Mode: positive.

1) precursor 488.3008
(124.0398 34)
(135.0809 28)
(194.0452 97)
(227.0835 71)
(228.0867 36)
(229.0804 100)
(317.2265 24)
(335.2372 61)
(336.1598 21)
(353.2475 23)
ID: Ion formula probably C26H43NNaO6+. Another ion of the same compound would help confirm this. Elutes at 491 s.
Peak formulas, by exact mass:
336.1598 = C18H24O6+•
317.2265 = C24H29+
228.0867 = C10H14NO5+
194.0452 = C9H8NO4+
135.0809 = C9H11O+
124.0398 = C6H6NO2+

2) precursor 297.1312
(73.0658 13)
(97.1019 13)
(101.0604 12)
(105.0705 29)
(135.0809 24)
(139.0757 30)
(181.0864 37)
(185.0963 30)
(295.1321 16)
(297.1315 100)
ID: Small ions: 105.0705 C8H9+, 101.0604 C5H9O2+, 97.1019 C7H13+, 73.0658 C4H9O+. Elutes at 491 s.

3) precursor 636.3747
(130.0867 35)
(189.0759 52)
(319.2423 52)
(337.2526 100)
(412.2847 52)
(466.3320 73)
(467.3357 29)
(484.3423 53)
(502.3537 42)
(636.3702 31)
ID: Ion formula probably C34H54NO10+. Another ion of the same compound would help confirm this. Elutes at 492 s.
Peak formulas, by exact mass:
636.3702 = C34H54NO10+ precursor
502.3537 = C30H48NO5+
484.3423 = C30H46NO4+
466.3320 = C30H44NO3+
412.2847 = C26H38NO3+
337.2526 = C24H33O+
319.2423 = C24H31+
189.0759 = C8H13O5+
130.0867 = C6H12NO2+

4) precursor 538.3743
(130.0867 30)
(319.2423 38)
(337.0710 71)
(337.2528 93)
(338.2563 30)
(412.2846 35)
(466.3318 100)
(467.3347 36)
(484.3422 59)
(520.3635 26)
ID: C30H52NO7+; most likely C30H51NO7 as [M+H]+. No structure assigned. Class: Steroids and steroid derivatives. Elutes at 492 s.
Peak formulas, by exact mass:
520.3635 = C30H50NO6+ loss of H2O
484.3422 = C30H46NO4+ loss of 3 H2O
466.3318 = C30H44NO3+ loss of H8O4
412.2846 = C23H40O6+•
130.0867 = C6H12NO2+

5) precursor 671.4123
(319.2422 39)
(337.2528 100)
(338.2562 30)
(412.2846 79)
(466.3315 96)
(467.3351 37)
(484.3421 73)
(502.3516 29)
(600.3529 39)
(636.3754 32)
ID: Ion formula probably C34H59N2O11+. Another ion of the same compound would help confirm this. Elutes at 493 s.
Peak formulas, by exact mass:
636.3754 = C34H54NO10+ loss of H2O + NH3
600.3529 = C34H50NO8+ loss of H9NO3
484.3421 = C27H48O7+•
466.3315 = C27H46O6+•
412.2846 = C23H40O6+•
337.2528 = C24H33O+
319.2422 = C24H31+

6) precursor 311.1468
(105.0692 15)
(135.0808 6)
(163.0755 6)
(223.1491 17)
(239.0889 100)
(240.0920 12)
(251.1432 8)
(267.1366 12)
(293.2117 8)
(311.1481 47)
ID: C14H24NaO6+; most likely C14H24O6 as [M+Na]+. No structure assigned. Elutes at 493 s.
Peak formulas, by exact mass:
311.1481 = C14H24NaO6+ precursor
239.0889 = C10H16NaO5+ loss of C4H8O
163.0755 = C10H11O2+
135.0808 = C9H11O+

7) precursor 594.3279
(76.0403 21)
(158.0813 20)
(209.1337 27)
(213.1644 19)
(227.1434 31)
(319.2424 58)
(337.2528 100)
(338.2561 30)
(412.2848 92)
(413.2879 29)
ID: Small ions: 76.0403 C2H6NO2+. Elutes at 493 s.

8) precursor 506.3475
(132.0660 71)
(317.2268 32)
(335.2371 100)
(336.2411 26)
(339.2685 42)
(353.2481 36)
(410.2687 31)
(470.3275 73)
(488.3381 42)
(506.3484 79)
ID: C29H48NO6+; most likely C29H47NO6 as [M+H]+. No structure assigned. Elutes at 495 s.
Peak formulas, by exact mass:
506.3484 = C29H48NO6+ precursor
488.3381 = C29H46NO5+ loss of H2O
470.3275 = C29H44NO4+ loss of 2 H2O
410.2687 = C26H36NO3+ loss of C3H12O3
339.2685 = C24H35O+
132.0660 = C5H10NO3+

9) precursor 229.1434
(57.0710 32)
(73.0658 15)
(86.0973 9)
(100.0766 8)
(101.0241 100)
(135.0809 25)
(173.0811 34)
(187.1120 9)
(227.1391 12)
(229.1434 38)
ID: C12H21O4+; most likely C12H20O4 as [M+H]+. No structure assigned. Elutes at 496 s.
Peak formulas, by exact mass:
229.1434 = C12H21O4+ precursor
173.0811 = C8H13O4+ loss of C4H8
135.0809 = C9H11O+ loss of C3H10O3
101.0241 = C4H5O3+
73.0658 = C4H9O+
57.0710 = C4H9+

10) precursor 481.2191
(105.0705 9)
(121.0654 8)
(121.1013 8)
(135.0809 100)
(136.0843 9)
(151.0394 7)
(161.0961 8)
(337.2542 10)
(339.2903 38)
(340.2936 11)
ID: Small ions: 121.1013 C9H13+, 121.0654 C8H9O+, 105.0705 C8H9+. Elutes at 497 s.

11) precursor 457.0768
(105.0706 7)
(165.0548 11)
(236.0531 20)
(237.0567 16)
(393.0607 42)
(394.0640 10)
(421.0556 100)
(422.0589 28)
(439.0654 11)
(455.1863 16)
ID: Ion formula probably C22H17O11+. Elutes at 497 s.
Peak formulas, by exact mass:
439.0654 = C22H15O10+ loss of H2O
421.0556 = C22H13O9+ loss of 2 H2O
393.0607 = C21H13O8+ loss of CH2O2 + H2O
237.0567 = C15H9O3+
165.0548 = C9H9O3+
105.0706 = C8H9+

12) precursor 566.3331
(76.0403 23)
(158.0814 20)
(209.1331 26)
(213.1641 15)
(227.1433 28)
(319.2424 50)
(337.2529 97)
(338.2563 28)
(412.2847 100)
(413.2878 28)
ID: [M+H]+ of C30H47NO9, probably CC(CCC(=O)NCC(=O)O)C1CCC2C3C(O)CC4CC(OC(=O)CCC(=O)O)CCC4(C)C3CC(O)C12C. Class: Steroids and steroid derivatives. Elutes at 497 s.
Candidates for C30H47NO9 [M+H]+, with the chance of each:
CC(CCC(=O)NCC(=O)O)C1CCC2C3C(O)CC4CC(OC(=O)CCC(=O)O)CCC4(C)C3CC(O)C12C: 0.71
other: 0.29
Peak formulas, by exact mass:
412.2847 = C26H38NO3+
337.2529 = C24H33O+
227.1433 = C16H19O+
213.1641 = C16H21+
209.1331 = C16H17+
158.0814 = C7H12NO3+ (*C(C)CCC(=O)NCC(=O)O)
76.0403 = C2H6NO2+

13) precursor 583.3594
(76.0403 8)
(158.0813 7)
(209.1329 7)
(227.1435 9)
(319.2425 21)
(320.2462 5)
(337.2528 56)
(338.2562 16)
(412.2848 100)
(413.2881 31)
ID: Tentatively CC(CCC(=O)NCC(=O)O)C1CCC2C3C(O)CC4CC(OC(=O)CCC(=O)O)CCC4(C)C3CC(O)C12C (C30H47NO9, [M+NH4]+). Elutes at 497 s.
Candidates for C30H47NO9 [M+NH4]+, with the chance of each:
CC(CCC(=O)NCC(=O)O)C1CCC2C3C(O)CC4CC(OC(=O)CCC(=O)O)CCC4(C)C3CC(O)C12C: 0.57
CC(CCC(=O)NCC(=O)O)C1CCC2C3C(O)CC4CC(O)CCC4(C)C3CC(OC(=O)CCC(=O)O)C12C (in silico): 0.03
other: 0.40
Peak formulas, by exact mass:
412.2848 = C23H40O6+•
319.2425 = C24H31+
227.1435 = C16H19O+
209.1329 = C16H17+
158.0813 = C7H12NO3+
76.0403 = C2H6NO2+

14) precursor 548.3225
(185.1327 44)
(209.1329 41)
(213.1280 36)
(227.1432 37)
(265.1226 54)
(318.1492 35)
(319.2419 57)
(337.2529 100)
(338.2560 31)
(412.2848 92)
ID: Ion formula probably C30H46NO8+. Elutes at 498 s.
Peak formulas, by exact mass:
412.2848 = C26H38NO3+
337.2529 = C24H33O+
319.2419 = C24H31+
265.1226 = C18H17O2+
227.1432 = C16H19O+
213.1280 = C15H17O+
209.1329 = C16H17+
185.1327 = C14H17+

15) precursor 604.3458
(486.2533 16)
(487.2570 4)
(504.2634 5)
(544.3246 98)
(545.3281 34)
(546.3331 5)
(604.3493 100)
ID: Ion formula probably C31H51NNaO9+. Elutes at 500 s.
Peak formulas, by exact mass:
604.3493 = C31H51NNaO9+ precursor
544.3246 = C29H47NNaO7+ loss of C2H4O2

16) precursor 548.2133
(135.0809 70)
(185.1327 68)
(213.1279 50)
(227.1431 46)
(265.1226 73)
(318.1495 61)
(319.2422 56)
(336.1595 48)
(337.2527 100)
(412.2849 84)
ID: C27H34NO11+; most likely C27H33NO11 as [M+H]+. No structure assigned. Elutes at 501 s.
Peak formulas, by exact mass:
336.1595 = C21H22NO3+
319.2422 = C24H31+
318.1495 = C21H20NO2+
265.1226 = C18H17O2+
227.1431 = C16H19O+
213.1279 = C15H17O+
185.1327 = C14H17+
135.0809 = C9H11O+

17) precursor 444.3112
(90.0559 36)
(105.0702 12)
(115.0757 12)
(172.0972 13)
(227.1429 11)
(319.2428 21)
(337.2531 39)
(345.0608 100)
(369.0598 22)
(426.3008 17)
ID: Composition C27H42NO4+; not identified further. Class: Steroids and steroid derivatives. Elutes at 503 s.
Peak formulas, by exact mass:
426.3008 = C27H40NO3+ loss of H2O
337.2531 = C24H33O+
319.2428 = C24H31+
227.1429 = C16H19O+
172.0972 = C8H14NO3+
115.0757 = C6H11O2+
105.0702 = C8H9+
90.0559 = C3H8NO2+

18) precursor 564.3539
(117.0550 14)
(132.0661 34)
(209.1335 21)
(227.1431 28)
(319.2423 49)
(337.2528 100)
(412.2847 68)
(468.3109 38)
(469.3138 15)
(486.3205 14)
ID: Ion formula probably C31H50NO8+. Elutes at 503 s.
Peak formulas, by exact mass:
468.3109 = C29H42NO4+ loss of C2H8O4
412.2847 = C26H38NO3+
337.2528 = C24H33O+
227.1431 = C16H19O+
209.1335 = C16H17+
132.0661 = C5H10NO3+
117.0550 = C5H9O3+

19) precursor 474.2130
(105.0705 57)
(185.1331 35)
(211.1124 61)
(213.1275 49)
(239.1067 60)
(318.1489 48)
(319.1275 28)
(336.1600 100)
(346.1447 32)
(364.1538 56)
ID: Candidate ion formulas, none certain: C25H32NO8+ (score 0.60, explains 89%). Assuming C25H32NO8+: main product ions: 364.1538 C22H22NO4+, 346.1447 C22H20NO3+, 336.1600 C21H22NO3+, 239.1067 C16H15O2+, 213.1275 C15H17O+, 211.1124 C15H15O+, 185.1331 C14H17+, 105.0705 C8H9+. Elutes at 503 s.

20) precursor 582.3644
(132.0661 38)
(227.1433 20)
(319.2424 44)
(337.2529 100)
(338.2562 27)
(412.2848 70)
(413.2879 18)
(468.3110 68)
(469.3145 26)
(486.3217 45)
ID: Ion formula probably C31H52NO9+. Another ion of the same compound would help confirm this. Elutes at 504 s.
Peak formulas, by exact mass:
486.3217 = C29H44NO5+ loss of C2H8O4
468.3110 = C29H42NO4+
412.2848 = C23H40O6+•
319.2424 = C24H31+
227.1433 = C16H19O+
132.0661 = C5H10NO3+

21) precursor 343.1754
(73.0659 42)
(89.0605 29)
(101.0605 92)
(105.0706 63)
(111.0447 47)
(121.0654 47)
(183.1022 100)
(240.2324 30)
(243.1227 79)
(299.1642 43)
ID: Small ions: 121.0654 C8H9O+, 111.0447 C6H7O2+, 105.0706 C8H9+, 101.0605 C5H9O2+, 89.0605 C4H9O2+, 73.0659 C4H9O+. Elutes at 505 s.

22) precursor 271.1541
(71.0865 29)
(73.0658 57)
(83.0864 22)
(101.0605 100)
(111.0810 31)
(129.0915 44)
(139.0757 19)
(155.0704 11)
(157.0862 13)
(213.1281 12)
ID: Ion formula probably C14H23O5+. Elutes at 505 s.
Peak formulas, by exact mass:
157.0862 = C8H13O3+
155.0704 = C8H11O3+
139.0757 = C8H11O2+
129.0915 = C7H13O2+
111.0810 = C7H11O+
101.0605 = C5H9O2+
83.0864 = C6H11+
73.0658 = C4H9O+
71.0865 = C5H11+

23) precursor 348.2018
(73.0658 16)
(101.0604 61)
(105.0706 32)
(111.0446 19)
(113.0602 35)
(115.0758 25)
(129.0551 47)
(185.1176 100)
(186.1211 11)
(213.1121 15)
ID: C16H30NO7+; most likely C16H26O7 as [M+NH4]+. No structure assigned. Elutes at 506 s.
Peak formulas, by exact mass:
213.1121 = C11H17O4+
185.1176 = C10H17O3+
129.0551 = C6H9O3+
115.0758 = C6H11O2+
113.0602 = C6H9O2+
111.0446 = C6H7O2+
105.0706 = C8H9+
101.0604 = C5H9O2+
73.0658 = C4H9O+

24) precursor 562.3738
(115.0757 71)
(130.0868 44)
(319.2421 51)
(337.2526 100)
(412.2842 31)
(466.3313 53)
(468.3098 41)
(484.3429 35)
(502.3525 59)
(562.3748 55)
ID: Mass differences fit C2H4O2 to 502.3525. Elutes at 507 s.

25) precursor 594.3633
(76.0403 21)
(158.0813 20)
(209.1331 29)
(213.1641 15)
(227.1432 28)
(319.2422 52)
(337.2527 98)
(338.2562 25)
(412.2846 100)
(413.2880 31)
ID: C32H52NO9+; most likely C32H51NO9 as [M+H]+. No structure assigned. Elutes at 507 s.
Peak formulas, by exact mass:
412.2846 = C26H38NO3+
337.2527 = C24H33O+
319.2422 = C24H31+
227.1432 = C16H19O+
213.1641 = C16H21+
209.1331 = C16H17+
158.0813 = C7H12NO3+
76.0403 = C2H6NO2+

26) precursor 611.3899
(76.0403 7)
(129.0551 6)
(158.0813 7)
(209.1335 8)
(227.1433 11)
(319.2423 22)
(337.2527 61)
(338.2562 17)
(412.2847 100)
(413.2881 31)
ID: C32H55N2O9+; most likely C32H51NO9 as [M+NH4]+. No structure assigned. Class: Steroids and steroid derivatives. Elutes at 508 s.
Peak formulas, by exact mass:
412.2847 = C23H40O6+•
319.2423 = C24H31+
227.1433 = C16H19O+
209.1335 = C16H17+
158.0813 = C7H12NO3+
129.0551 = C6H9O3+
76.0403 = C2H6NO2+

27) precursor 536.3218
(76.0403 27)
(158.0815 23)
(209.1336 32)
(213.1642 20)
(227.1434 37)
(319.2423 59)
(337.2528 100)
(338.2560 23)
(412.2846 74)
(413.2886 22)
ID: Small ions: 76.0403 C2H6NO2+. Elutes at 508 s.

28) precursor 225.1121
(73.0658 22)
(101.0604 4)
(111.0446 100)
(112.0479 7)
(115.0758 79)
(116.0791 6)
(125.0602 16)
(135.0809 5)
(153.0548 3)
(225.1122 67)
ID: C12H17O4+; most likely C12H16O4 as [M+H]+. No structure assigned. Elutes at 509 s.
Peak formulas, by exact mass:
225.1122 = C12H17O4+ precursor
135.0809 = C9H11O+ loss of C3H6O3
125.0602 = C7H9O2+
115.0758 = C6H11O2+
111.0446 = C6H7O2+
73.0658 = C4H9O+

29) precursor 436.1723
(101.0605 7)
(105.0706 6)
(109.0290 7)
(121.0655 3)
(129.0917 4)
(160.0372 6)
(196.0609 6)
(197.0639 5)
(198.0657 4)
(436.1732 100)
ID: C23H27NNaO6+; most likely C23H27NO6 as [M+Na]+. No structure assigned. Another ion of the same compound would help confirm this. Elutes at 509 s.
Peak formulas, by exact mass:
436.1732 = C23H27NNaO6+ precursor
198.0657 = C11H11NaO2+•
196.0609 = C9H10NO4+
160.0372 = C7H7NNaO2+
129.0917 = C7H13O2+
121.0655 = C8H9O+
109.0290 = C6H5O2+
105.0706 = C8H9+
101.0605 = C5H9O2+

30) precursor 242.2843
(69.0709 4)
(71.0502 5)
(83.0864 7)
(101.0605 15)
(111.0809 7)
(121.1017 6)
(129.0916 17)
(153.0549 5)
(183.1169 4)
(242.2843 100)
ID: Ion formula probably C16H36N+. Elutes at 510 s.

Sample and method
Sample origin: Fusarium fujikuroi
Acquired on: Q Exactive
Treatment: unconditioned medium control
Material: culture extract
Medium: low-nitrogen ICI medium (6 mM NH4NO3)
Study: Fusarium
